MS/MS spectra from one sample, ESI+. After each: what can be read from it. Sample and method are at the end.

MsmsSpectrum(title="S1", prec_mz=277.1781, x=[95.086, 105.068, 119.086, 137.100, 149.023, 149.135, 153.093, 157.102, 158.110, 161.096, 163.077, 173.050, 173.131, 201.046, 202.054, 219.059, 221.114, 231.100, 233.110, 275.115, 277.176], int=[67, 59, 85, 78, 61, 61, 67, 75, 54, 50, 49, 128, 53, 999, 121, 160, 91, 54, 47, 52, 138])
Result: By mass alone: 95.086 C7H11+. Elutes at 671 s.

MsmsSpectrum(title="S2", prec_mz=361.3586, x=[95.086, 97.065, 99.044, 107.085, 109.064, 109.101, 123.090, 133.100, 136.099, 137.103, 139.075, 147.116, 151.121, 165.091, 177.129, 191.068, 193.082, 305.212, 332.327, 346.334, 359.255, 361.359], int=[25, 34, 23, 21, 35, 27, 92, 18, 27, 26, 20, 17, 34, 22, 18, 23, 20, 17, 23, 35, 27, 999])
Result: By mass alone: 133.100 C10H13+, 109.101 C8H13+, 107.085 C8H11+, 97.065 C6H9O+, 95.086 C7H11+. Elutes at 675 s.

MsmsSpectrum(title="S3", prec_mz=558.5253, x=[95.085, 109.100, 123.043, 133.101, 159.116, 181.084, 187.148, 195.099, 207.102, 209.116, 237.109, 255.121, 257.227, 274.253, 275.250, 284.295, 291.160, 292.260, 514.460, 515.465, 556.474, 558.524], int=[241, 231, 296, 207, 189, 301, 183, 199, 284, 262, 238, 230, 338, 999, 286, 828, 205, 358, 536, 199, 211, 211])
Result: Tentative composition C37H68NO2+. Elutes at 677 s.

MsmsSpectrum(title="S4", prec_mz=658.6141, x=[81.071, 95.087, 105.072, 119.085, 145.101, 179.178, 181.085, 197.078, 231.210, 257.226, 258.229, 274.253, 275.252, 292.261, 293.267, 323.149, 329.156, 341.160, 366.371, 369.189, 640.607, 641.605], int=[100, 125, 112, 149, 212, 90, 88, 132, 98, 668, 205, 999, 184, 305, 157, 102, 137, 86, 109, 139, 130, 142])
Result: C43H80NO3+; most likely C43H79NO3 as [M+H]+. No structure assigned. A better scan would help confirm this. Confidence 0.79. Elutes at 763 s.
Annotated peaks: 81.071: C6H9+ | 95.087: C7H11+ | 119.085: C9H11+ | 145.101: C11H13+ | 231.210: C17H27+ | 257.226: C19H29+ | 274.253: C19H32N+

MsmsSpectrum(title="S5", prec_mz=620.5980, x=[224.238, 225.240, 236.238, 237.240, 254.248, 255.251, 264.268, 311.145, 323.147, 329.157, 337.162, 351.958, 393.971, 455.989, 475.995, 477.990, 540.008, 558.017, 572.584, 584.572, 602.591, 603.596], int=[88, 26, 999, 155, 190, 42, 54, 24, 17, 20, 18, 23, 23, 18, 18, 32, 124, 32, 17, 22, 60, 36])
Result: Tentatively the lipid Cer 40:2;O2 (C40H77NO3, [M+H]+). Confidence 0.53. Elutes at 765 s.
Annotated peaks: 224.238: C15H30N+ | 236.238: C16H30N+ | 254.248: C16H32NO+ | 264.268: C18H34N+

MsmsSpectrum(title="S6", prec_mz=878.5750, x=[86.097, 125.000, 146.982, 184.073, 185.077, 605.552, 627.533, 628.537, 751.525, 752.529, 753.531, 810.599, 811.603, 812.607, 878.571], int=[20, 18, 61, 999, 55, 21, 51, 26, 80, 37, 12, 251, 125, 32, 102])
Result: Tentatively CCCCCC=CCC=CCCCCCCCC(=O)OC(COC(=O)CCCCCCCCCCCCCCC)COP(=O)(O)OCCNCC1(O)OCC(O)C(O)C1O or a related isomer (C45H84NO13P, [M+H]+). A better scan would help confirm this. Confidence 0.54. Elutes at 790 s.
Annotated peaks: 184.073: C5H15NO4P+ | 627.533: C41H71O4+ | 751.525: C43H76O8P+ (loss of C2H9NO5) | 878.571: C45H85NO13P+ precursor
Possible structures for C45H84NO13P [M+H]+ (probability): CCCCCC=CCC=CCCCCCCCC(=O)OC(COC(=O)CCCCCCCCCCCCCCC)COP(=O)(O)OCCNCC1(O)OCC(O)C(O)C1O (0.54) | other (0.46)

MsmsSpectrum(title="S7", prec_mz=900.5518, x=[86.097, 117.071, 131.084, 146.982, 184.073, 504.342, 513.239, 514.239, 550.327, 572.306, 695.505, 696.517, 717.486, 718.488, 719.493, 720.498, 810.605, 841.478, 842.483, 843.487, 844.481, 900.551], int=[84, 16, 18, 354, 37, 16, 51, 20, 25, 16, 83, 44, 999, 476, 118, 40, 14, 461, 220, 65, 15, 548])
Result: Likely the lipid PC 44:12 (C52H80NO8P, [M+Na]+). Confidence 0.85. Elutes at 792 s.
Annotated peaks: 86.097: C5H12N+ | 146.982: C2H5NaO4P+ | 841.478: C49H71NaO8P+ (loss of C3H9N) | 900.551: C52H80NNaO8P+ precursor

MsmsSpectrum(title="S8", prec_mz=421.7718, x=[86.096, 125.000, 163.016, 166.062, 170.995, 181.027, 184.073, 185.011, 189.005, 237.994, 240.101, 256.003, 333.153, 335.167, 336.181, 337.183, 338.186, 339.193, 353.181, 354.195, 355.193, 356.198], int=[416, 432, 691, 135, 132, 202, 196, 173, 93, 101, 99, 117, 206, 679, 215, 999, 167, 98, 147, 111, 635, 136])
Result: By mass alone: 86.096 C5H12N+. Elutes at 793 s.

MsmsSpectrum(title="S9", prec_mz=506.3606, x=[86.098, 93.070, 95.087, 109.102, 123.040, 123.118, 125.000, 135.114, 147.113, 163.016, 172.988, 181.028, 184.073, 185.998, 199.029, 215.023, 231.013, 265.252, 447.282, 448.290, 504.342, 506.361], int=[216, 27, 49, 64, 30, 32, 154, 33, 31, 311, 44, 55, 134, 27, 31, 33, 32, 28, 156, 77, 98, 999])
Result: Ion formula C26H53NO6P+; adduct and structure open. Elutes at 794 s.

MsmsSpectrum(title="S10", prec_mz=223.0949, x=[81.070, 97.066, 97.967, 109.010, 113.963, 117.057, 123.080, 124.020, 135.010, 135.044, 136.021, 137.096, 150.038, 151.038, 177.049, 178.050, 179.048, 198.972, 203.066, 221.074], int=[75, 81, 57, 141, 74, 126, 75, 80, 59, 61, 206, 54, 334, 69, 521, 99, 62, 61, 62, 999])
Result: By mass alone: 137.096 C9H13O+, 123.080 C8H11O+, 97.066 C6H9O+, 81.070 C6H9+. Elutes at 836 s.

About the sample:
Source given for the study: food metagenome
Instrument: maXis
Preparation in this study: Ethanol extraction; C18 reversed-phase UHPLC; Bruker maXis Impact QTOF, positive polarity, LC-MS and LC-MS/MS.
Setting: Amazon food
Material: food
Extract: ethanol
Method: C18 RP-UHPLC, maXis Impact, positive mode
Food: Tuna with manoco
Data set: UrbanizationGradient Foods
Repository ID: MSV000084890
